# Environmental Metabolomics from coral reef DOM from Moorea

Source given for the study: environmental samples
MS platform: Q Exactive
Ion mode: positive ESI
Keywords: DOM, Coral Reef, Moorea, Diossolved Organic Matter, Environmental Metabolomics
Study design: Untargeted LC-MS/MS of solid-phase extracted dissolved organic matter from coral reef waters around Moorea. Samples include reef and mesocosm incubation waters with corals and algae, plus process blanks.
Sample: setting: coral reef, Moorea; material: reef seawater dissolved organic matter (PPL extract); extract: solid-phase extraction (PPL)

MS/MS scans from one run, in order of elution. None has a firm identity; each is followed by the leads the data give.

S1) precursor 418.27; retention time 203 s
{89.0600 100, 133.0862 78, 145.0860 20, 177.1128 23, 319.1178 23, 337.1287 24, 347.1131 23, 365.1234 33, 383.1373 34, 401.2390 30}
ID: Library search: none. Formula: undetermined. By mass alone: 145.0860 C7H13O3+, 133.0862 C6H13O3+, 89.0600 C4H9O2+. Possible markers: 133.0862 (polyethylene glycol unit), 89.0600 (polyethylene glycol unit).

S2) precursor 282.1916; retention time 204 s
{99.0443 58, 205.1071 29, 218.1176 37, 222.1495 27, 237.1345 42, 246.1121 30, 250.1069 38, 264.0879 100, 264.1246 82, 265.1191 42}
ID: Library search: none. Formula: undetermined.

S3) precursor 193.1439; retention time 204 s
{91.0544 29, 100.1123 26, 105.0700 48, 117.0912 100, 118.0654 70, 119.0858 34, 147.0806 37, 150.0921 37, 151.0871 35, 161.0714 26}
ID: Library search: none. Formula: undetermined. By mass alone: 118.0654 C8H8N+, 117.0912 C6H13O2+, 100.1123 C6H14N+.

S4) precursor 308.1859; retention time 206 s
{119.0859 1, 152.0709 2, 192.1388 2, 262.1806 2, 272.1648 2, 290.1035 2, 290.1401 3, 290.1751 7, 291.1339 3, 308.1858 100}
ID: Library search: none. Formula: undetermined. By mass alone: 152.0709 C8H10NO2+, 119.0859 C9H11+.

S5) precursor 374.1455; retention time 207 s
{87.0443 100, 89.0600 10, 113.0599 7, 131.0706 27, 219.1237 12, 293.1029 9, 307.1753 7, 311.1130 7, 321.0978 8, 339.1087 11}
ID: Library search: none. Formula: undetermined. By mass alone: 131.0706 C6H11O3+, 113.0599 C6H9O2+, 89.0600 C4H9O2+, 87.0443 C4H7O2+.

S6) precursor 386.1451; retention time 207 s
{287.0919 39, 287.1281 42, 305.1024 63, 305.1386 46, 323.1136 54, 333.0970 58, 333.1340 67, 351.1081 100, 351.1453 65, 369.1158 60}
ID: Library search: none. Formula: undetermined.

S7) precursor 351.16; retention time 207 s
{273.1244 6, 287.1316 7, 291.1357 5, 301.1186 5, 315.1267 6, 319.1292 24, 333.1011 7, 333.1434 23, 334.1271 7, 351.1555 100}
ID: Probably not a sample metabolite as such: calcium adduct ion, CaC16H27N2O4+.

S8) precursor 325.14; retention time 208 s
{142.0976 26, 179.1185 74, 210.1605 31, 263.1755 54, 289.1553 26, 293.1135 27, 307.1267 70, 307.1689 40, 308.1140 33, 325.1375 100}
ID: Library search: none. Formula: undetermined. By mass alone: 142.0976 C6H12N3O+.
